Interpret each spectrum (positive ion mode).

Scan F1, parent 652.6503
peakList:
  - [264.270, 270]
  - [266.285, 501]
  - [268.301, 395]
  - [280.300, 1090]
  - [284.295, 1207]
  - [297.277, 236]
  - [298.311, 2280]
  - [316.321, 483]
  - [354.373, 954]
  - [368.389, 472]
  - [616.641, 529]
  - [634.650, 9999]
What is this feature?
Best ion formula, uncertain: C42H84NO3+. What was isolated is the M+2 isotope of that ion. Eluted at 25.4 min.

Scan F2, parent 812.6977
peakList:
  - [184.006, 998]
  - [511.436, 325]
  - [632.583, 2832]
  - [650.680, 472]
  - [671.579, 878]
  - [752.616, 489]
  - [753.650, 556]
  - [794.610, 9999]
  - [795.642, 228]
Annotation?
Best ion formula, uncertain: C48H94NO8+. A better scan would help confirm this. Some main peaks are unassigned, so the spectrum may be mixed. Eluted at 24.6 min.

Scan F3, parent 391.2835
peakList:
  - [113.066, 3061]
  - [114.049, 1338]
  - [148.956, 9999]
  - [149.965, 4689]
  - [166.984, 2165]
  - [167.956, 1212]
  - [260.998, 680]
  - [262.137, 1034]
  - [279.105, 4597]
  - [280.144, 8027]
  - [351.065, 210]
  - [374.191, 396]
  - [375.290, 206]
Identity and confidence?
The ion is C24H39O4+. A better scan would help confirm this. Some main peaks are unassigned, so the spectrum may be mixed. Eluted at 25.1 min.

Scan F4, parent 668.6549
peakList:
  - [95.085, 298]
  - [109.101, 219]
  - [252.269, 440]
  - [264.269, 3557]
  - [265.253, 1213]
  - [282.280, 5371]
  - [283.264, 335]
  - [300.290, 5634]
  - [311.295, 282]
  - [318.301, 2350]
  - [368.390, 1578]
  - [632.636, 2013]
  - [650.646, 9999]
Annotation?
Likely the lipid Cer 42:0;O3 (C42H85NO4, [M+H]+). Eluted at 24.8 min.
Peaks:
252.269 C17H34N+
264.269 C18H34N+
265.253 C18H33O+
282.280 C18H36NO+
300.290 C18H38NO2+
318.301 C18H40NO3+
368.390 C24H50NO+
632.636 C42H82NO2+ (loss of 2 H2O)
650.646 C42H84NO3+ (loss of H2O)

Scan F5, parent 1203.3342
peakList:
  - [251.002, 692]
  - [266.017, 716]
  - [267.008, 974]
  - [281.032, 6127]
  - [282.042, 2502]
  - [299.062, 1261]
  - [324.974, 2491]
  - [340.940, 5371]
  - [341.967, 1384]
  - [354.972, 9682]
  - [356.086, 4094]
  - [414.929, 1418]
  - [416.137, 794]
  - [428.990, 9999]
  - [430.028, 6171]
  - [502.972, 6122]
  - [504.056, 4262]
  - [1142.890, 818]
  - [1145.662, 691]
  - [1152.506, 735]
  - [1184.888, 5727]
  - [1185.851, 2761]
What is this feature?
Likely siloxane background ion. A better scan would help confirm this. Eluted at 25.8 min.

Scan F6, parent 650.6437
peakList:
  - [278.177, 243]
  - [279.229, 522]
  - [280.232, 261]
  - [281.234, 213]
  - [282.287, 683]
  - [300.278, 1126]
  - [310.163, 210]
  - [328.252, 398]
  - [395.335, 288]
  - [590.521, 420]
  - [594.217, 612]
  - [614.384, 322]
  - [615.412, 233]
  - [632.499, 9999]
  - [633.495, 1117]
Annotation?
The ion is C42H84NO3+. A better scan would help confirm this. Some main peaks are unassigned, so the spectrum may be mixed. Eluted at 25.5 min.

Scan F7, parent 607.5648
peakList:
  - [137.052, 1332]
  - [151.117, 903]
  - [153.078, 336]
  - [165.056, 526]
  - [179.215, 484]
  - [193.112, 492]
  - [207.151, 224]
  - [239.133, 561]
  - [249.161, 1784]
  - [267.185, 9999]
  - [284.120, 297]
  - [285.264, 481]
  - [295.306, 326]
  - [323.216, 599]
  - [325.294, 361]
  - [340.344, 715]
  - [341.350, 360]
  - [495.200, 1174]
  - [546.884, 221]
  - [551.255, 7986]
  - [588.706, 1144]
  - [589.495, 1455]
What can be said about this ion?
Best ion formula, uncertain: C39H75O4+. A better scan would help confirm this. Some main peaks are unassigned, so the spectrum may be mixed. Eluted at 25.1 min.

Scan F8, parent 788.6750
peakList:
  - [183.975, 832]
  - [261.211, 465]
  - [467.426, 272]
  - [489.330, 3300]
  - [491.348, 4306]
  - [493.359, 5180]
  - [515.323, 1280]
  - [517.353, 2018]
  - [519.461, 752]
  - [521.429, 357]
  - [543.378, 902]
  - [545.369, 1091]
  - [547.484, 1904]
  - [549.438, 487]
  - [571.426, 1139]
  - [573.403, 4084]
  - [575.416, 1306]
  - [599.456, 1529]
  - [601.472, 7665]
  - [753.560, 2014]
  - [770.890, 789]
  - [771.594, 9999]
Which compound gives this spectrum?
Best ion formula, uncertain: C49H90NO6+. Some main peaks are unassigned, so the spectrum may be mixed. Eluted at 25.7 min.

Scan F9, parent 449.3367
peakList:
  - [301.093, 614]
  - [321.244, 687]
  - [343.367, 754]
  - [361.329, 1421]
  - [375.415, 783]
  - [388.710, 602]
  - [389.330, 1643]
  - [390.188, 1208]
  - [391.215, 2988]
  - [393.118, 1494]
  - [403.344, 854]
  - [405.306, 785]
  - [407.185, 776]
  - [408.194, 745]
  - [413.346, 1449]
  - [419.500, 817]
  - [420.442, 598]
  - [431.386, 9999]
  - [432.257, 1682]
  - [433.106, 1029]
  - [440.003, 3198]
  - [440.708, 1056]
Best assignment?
Best ion formula, uncertain: C26H45N2O4+. A better scan would help confirm this. Some main peaks are unassigned, so the spectrum may be mixed. Eluted at 25.1 min.

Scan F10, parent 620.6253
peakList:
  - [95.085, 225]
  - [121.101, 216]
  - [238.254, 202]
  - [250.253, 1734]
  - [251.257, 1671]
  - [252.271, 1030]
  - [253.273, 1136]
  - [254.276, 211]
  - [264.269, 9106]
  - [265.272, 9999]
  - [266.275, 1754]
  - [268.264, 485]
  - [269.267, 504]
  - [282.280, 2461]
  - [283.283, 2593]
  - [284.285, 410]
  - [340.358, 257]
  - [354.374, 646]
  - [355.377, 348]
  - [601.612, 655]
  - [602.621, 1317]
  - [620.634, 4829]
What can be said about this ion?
Best ion formula, uncertain: C41H80NO2+. What was isolated is the M+2 isotope of that ion. Eluted at 25.0 min.

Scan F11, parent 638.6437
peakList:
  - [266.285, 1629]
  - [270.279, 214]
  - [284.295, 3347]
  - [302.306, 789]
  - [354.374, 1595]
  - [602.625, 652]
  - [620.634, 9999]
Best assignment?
Likely the lipid Cer 41:0;O2 (C41H83NO3, [M+H]+). Eluted at 25.2 min.
Peaks:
266.285 C18H36N+
284.295 C18H38NO+
302.306 C18H40NO2+
354.374 C23H48NO+
602.625 C41H80NO+ (loss of 2 H2O)
620.634 C41H82NO2+ (loss of H2O)

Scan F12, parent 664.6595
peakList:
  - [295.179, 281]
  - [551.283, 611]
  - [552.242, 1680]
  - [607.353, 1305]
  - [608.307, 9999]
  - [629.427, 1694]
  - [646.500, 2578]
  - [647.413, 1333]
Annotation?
The ion is C43H86NO3+. A better scan would help confirm this. Some main peaks are unassigned, so the spectrum may be mixed. Eluted at 25.7 min.

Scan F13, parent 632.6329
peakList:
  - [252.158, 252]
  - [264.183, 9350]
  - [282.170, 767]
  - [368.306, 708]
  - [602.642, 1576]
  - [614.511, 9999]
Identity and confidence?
Likely inorganic or metal-containing ion. Eluted at 25.5 min.

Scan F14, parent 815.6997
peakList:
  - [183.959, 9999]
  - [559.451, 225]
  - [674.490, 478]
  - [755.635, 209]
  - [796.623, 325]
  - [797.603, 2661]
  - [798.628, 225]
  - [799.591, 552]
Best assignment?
Best ion formula, uncertain: C47H96N2O6P+. A better scan would help confirm this. Some main peaks are unassigned, so the spectrum may be mixed. Eluted at 25.1 min.

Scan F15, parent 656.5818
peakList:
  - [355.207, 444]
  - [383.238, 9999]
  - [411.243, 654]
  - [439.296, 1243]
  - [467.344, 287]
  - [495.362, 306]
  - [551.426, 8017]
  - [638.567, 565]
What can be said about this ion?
Best ion formula, uncertain: C39H78NO6+. Some main peaks are unassigned, so the spectrum may be mixed. Eluted at 24.7 min.

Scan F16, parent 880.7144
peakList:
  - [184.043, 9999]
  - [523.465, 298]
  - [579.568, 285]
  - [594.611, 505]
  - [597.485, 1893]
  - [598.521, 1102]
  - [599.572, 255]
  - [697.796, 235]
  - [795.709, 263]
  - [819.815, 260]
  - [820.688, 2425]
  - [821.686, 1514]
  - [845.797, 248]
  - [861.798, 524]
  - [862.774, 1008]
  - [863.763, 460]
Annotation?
Best ion formula, uncertain: C52H99NO7P+. Eluted at 25.0 min.
Peaks:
597.485 C32H70O7P+
598.521 C39H68NO3+

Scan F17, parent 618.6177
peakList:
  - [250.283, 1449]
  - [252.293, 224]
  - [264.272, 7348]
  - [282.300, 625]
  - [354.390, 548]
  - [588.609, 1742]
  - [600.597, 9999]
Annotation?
The ion is C41H80NO2+. A better scan would help confirm this. Some main peaks are unassigned, so the spectrum may be mixed. Eluted at 25.0 min.

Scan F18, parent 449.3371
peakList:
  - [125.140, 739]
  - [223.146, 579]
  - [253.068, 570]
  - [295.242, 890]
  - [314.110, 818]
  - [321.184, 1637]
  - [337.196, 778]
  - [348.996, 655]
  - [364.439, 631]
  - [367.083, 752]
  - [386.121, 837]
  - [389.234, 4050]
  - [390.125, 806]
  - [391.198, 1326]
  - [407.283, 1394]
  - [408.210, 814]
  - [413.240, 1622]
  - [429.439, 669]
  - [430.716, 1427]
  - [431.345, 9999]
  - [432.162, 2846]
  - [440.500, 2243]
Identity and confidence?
Best ion formula, uncertain: C26H45N2O4+. A better scan would help confirm this. Some main peaks are unassigned, so the spectrum may be mixed. Eluted at 25.7 min.

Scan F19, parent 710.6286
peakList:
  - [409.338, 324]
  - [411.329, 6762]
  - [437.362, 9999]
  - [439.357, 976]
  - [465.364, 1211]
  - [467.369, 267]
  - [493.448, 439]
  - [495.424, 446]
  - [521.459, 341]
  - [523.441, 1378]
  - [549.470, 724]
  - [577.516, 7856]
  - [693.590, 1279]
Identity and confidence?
Best ion formula, uncertain: C43H84NO6+. Eluted at 25.4 min.

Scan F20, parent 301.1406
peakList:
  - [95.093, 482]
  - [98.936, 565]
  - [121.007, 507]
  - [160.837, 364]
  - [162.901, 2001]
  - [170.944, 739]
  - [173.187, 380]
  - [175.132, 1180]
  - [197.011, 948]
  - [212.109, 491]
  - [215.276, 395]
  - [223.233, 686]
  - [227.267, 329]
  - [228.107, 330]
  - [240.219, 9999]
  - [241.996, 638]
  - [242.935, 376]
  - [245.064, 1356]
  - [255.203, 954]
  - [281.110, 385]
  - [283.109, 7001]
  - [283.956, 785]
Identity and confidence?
Best ion formula, uncertain: C16H22NaO4+. A better scan would help confirm this. Some main peaks are unassigned, so the spectrum may be mixed. Eluted at 25.2 min.

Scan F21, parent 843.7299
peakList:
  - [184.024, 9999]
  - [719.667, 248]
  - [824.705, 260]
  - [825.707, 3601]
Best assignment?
The ion is C49H100N2O6P+. A better scan would help confirm this. Eluted at 25.1 min.

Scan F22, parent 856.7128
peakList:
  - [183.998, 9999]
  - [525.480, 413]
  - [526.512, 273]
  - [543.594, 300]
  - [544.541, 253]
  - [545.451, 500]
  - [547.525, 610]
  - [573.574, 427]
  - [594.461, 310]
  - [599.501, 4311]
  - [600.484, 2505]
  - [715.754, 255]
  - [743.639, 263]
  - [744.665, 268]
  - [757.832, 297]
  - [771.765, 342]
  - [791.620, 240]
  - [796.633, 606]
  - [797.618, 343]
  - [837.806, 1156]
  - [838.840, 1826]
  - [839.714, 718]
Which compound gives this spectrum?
Best ion formula, uncertain: C50H99NO7P+. A better scan would help confirm this. Some main peaks are unassigned, so the spectrum may be mixed. Eluted at 25.1 min.

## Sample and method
Acquired on: LTQ Velos ETD
Sample metadata: run type: pooled QC; method: LC-MS/MS lipidomics positive mode
Dataset: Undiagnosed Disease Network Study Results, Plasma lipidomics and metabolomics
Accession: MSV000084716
